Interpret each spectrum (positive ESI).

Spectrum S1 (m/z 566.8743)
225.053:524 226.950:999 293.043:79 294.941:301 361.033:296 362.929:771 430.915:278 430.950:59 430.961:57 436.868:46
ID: Likely inorganic or metal-containing ion. RT 912 s.

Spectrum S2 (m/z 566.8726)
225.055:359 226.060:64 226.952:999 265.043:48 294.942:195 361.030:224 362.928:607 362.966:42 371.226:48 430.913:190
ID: Likely inorganic or metal-containing ion. RT 1004 s.

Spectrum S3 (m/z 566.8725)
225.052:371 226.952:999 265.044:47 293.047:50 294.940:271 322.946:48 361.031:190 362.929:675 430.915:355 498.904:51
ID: Likely inorganic or metal-containing ion. RT 1046 s.

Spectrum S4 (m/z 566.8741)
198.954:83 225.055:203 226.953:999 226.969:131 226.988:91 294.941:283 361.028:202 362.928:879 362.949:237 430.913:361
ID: Likely inorganic or metal-containing ion. RT 1088 s.

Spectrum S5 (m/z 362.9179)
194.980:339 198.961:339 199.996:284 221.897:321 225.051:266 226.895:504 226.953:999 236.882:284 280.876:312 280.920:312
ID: Losses from the precursor: C2H8NO4P to 221.897. No formula scored well. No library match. RT 1095 s.

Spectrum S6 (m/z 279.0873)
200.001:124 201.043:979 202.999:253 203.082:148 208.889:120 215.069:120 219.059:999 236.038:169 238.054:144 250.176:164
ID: Losses from the precursor: CH2O2 + H2O to 215.069. No formula scored well. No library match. RT 1185 s.
